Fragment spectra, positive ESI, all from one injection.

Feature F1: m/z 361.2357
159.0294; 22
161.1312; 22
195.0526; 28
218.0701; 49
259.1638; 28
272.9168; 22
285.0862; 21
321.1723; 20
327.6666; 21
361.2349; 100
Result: Ion formula probably C20H34NaO4+. A better scan would help confirm this. Some main peaks are unassigned, so the spectrum may be mixed. Observed at 6.7 min.

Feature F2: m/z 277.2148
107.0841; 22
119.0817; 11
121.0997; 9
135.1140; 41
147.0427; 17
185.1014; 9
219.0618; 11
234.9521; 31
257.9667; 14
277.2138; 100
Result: Ion formula probably C18H29O2+. Observed at 6.7 min.

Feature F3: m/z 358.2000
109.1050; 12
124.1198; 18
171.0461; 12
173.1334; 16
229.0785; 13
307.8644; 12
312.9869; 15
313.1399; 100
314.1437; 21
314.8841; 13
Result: Ion formula probably C21H28NO4+. Some main peaks are unassigned, so the spectrum may be mixed. Observed at 6.8 min.

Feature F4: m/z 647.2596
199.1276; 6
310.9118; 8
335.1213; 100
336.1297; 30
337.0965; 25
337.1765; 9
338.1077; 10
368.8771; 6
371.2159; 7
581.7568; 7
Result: The ion is C38H40NaO8+. A better scan would help confirm this. Observed at 6.8 min.
Annotated peaks: 335.1213: C19H20NaO4+; 199.1276: C9H20NaO3+

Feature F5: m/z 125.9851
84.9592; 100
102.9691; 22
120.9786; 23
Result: Reads as calcium adduct ion (CaC3H4NO2+). Observed at 6.8 min.

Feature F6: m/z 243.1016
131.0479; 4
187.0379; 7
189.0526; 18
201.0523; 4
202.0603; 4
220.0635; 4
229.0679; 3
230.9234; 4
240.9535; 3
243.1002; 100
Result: Ion formula probably C15H15O3+. Observed at 6.9 min.
Possible structures for C15H16O4 [M+H-H2O]+ (probability): Auraptenol, C=C(C)C(O)Cc1c(OC)ccc2ccc(=O)oc12 (0.14); other (0.86)
Annotated peaks: 243.1002: precursor; 201.0523: C12H9O3+ (loss of C3H6); 189.0526: C11H9O3+ (loss of C4H6); 187.0379: C11H7O3+ (loss of C4H8); 131.0479: C9H7O+

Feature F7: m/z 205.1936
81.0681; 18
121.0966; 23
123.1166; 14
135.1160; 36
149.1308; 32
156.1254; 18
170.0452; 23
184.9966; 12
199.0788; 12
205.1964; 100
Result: Precursor loses C4H8 to 149.1308. Fragments with one fitting formula: 135.1160 C10H15+, 123.1166 C9H15+. Observed at 7.0 min.

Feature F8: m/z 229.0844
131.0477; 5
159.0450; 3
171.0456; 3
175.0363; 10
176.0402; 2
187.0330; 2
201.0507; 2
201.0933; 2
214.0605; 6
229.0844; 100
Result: Ion C14H13O3+, likely [M+H]+ of C14H12O3; structure open. Observed at 7.1 min.

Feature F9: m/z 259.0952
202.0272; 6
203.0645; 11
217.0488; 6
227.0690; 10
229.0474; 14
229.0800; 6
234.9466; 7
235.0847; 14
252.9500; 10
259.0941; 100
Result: The ion is C15H15O4+. Observed at 7.1 min.

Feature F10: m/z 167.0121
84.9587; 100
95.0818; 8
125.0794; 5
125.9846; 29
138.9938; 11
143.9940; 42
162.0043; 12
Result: Reads as inorganic or metal-containing ion. Observed at 7.1 min.

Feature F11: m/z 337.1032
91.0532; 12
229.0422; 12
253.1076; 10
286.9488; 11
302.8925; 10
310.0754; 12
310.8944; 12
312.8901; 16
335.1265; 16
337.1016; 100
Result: Ion formula probably C18H18NaO5+. Another ion of the same compound would help confirm this. Observed at 7.1 min.

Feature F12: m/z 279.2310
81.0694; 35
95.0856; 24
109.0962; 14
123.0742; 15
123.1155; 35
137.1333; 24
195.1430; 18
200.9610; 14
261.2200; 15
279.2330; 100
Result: Precursor loses H2O to 261.2200. Fragments with one fitting formula: 95.0856 C7H11+, 81.0694 C6H9+. Observed at 7.3 min.

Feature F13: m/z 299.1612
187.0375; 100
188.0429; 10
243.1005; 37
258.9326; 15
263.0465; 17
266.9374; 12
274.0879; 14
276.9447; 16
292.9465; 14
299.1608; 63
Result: Ion C19H23O3+, likely [M+H]+ of C19H22O3; structure open. A better scan would help confirm this. Observed at 7.3 min.
Annotated peaks: 299.1608: precursor; 243.1005: C15H15O3+ (loss of C4H8); 187.0375: C11H7O3+

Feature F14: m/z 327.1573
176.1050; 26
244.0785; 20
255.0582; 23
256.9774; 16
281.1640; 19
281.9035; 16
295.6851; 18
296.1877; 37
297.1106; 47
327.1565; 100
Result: Ion formula probably C20H23O4+. Some main peaks are unassigned, so the spectrum may be mixed. Observed at 7.3 min.

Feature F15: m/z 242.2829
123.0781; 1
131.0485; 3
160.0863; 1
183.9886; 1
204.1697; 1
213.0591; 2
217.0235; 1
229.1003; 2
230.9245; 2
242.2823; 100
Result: Ion formula probably C16H36N+. Observed at 7.4 min.

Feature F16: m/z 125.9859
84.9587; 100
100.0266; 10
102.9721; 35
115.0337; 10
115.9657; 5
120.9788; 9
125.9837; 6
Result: Reads as calcium adduct ion (CaC3H4NO2+). Observed at 7.4 min.

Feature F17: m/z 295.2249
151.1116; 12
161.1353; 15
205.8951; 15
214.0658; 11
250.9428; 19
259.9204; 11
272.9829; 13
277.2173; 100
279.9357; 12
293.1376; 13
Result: The ion is C18H31O3+. Some main peaks are unassigned, so the spectrum may be mixed. Observed at 7.6 min.

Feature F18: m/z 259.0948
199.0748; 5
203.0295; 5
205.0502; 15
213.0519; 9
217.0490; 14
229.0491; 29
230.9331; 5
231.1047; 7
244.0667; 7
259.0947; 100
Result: The ion is C15H15O4+. Observed at 7.6 min.

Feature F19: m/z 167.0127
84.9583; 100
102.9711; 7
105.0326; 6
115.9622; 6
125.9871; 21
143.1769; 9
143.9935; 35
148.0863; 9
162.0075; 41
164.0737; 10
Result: Reads as inorganic or metal-containing ion. Observed at 7.6 min.

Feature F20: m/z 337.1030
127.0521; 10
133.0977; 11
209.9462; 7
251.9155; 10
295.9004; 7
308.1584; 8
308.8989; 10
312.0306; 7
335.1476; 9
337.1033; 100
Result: Ion formula probably C18H18NaO5+. Another ion of the same compound would help confirm this. Observed at 7.7 min.

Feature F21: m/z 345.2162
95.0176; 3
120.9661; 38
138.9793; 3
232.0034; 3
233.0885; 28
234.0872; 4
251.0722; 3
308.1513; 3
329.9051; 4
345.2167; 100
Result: The ion is C16H35NaO4P+. Observed at 7.7 min.

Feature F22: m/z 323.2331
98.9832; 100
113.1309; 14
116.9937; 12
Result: [M+H]+ of C16H35O4P; best candidate, uncertain: Bis(2-ethylhexyl) phosphate, CCCCC(CC)COP(=O)(O)OCC(CC)CCCC. Observed at 7.7 min.
Possible structures for C16H35O4P [M+H]+ (probability): Bis(2-ethylhexyl) phosphate, CCCCC(CC)COP(=O)(O)OCC(CC)CCCC (0.62); other (0.38)
Annotated peaks: 113.1309: C8H17+; 98.9832: H4O4P+

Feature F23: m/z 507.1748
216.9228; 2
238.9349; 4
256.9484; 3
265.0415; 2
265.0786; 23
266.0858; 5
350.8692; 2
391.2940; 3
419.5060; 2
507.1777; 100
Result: Ion formula probably C30H28NaO6+. A better scan would help confirm this. Observed at 7.8 min.

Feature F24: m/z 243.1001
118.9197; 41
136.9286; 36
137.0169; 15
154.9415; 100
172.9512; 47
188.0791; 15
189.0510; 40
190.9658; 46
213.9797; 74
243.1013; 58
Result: The ion is C15H15O3+. A better scan would help confirm this. Some main peaks are unassigned, so the spectrum may be mixed. Observed at 7.8 min.

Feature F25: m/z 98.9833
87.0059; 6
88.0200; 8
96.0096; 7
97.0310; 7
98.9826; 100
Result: Ion formula probably H4O4P+. Possibly formed in the source. Observed at 7.8 min.

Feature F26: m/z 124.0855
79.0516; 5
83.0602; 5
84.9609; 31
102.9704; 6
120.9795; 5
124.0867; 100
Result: Ion formula probably C6H10N3+. A better scan would help confirm this. Observed at 7.9 min.

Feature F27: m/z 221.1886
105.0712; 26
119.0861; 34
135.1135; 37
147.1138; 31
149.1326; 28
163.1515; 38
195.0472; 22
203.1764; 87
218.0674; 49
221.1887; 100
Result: The ion is C15H25O+. Some main peaks are unassigned, so the spectrum may be mixed. Observed at 8.0 min.

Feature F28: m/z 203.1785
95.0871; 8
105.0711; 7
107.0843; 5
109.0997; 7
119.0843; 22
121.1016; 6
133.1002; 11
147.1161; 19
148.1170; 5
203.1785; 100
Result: Ion C15H23+, likely [M+H-H2O]+ of C15H24O; structure open. A better scan would help confirm this. Observed at 8.0 min.
Possible structures for C15H24O [M+H-H2O]+ (probability): CC1=C2C=C(C(C)C)CCC2(C)C(O)CC1 (0.15); CC(C)C1=CC2=C(CCC2(C)O)C(C)CC1 (0.10); other (0.75)
Annotated peaks: 203.1785: precursor; 147.1161: C11H15+ (loss of C4H8); 133.1002: C10H13+ (loss of C5H10); 121.1016: C9H13+ (loss of C6H10); 119.0843: C9H11+ (loss of C6H12); 109.0997: C8H13+ (loss of C7H10); 107.0843: C8H11+ (loss of C7H12)

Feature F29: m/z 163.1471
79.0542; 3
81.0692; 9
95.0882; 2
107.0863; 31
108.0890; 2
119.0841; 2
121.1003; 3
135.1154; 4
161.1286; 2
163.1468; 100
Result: The ion is C12H19+. A better scan would help confirm this. Observed at 8.0 min.

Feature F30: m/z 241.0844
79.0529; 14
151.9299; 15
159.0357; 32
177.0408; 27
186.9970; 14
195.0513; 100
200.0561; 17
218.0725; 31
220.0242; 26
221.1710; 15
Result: Ion formula probably C15H13O3+. A better scan would help confirm this. Some main peaks are unassigned, so the spectrum may be mixed. Observed at 8.0 min.

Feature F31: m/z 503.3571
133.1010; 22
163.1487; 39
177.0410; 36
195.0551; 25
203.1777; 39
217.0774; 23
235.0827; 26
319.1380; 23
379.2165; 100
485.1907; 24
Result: Fragments with one fitting formula: 133.1010 C10H13+. Observed at 8.0 min.

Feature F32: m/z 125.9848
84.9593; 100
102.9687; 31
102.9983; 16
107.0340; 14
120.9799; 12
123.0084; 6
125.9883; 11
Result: Reads as calcium adduct ion (CaC3H4NO2+). Observed at 8.1 min.

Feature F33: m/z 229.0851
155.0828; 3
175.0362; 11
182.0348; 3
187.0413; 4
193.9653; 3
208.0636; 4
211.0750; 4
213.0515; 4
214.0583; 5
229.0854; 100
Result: The ion is C14H13O3+. Observed at 8.1 min.

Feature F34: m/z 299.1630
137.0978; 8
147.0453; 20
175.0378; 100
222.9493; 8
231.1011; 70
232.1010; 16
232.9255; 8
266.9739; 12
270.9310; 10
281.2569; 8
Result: The ion is C19H23O3+. A better scan would help confirm this. Observed at 8.1 min.
Annotated peaks: 231.1011: C14H15O3+ (loss of C5H8); 175.0378: C10H7O3+

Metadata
Organism or sample type: Citrus sinensis
Mass spectrometer: maXis 4G
Preparation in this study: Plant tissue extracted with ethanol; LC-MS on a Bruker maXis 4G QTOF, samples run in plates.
Genotype: rootstock: Cleopatra Mandarin
Material: Budwood
Hlb disease rating: 3.5
Strain: Temple
Title: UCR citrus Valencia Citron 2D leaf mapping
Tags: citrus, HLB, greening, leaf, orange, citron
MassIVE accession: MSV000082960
